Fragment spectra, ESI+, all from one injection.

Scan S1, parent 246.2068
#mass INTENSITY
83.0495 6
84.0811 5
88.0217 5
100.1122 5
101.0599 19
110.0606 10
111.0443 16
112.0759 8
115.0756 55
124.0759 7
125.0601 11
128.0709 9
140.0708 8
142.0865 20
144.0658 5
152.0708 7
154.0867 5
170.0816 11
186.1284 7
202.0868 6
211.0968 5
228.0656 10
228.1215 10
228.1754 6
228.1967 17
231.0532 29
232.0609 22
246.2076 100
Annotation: C13H28NO3+; most likely C13H27NO3 as [M+H]+. No structure assigned. tR 211 s.
Fragment ions: 246.2076 C13H28NO3+ (precursor); 228.1967 C13H26NO2+ loss of H2O; 128.0709 C6H10NO2+ loss of C7H18O; 125.0601 C7H9O2+ loss of C6H19NO; 124.0759 C7H10NO+ loss of C6H18O2; 115.0756 C6H11O2+ loss of C7H17NO; 112.0759 C6H10NO+ loss of C7H18O2; 111.0443 C6H7O2+ loss of C7H21NO; 110.0606 C6H8NO+ loss of C7H20O2; 101.0599 C5H9O2+ loss of C8H19NO; 100.1122 C6H14N+ loss of C7H14O3; 84.0811 C5H10N+ loss of C8H18O3; 83.0495 C5H7O+ loss of C8H21NO2

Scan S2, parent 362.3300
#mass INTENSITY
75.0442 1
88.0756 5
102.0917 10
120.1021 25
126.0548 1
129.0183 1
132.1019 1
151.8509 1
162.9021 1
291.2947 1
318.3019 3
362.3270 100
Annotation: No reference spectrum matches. No formula scored well. Fragments with one fitting formula: 120.1021 C5H14NO2+, 102.0917 C5H12NO+, 88.0756 C4H10NO+. tR 45 s.

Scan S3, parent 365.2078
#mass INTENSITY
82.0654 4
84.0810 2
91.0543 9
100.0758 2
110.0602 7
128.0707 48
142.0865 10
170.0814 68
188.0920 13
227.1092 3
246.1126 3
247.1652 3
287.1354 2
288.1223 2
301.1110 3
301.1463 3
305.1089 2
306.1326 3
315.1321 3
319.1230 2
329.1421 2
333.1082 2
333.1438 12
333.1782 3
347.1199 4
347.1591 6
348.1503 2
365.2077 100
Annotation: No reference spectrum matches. Ranked ion formulas (unconfirmed): C19H29N2O5+ 0.41. Fragments with one fitting formula: 170.0814 C8H12NO3+, 142.0865 C7H12NO2+, 128.0707 C6H10NO2+, 110.0602 C6H8NO+, 91.0543 C7H7+, 82.0654 C5H8N+. tR 225 s.

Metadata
Source given for the study: environmental samples
Acquired on: Q Exactive
Preparation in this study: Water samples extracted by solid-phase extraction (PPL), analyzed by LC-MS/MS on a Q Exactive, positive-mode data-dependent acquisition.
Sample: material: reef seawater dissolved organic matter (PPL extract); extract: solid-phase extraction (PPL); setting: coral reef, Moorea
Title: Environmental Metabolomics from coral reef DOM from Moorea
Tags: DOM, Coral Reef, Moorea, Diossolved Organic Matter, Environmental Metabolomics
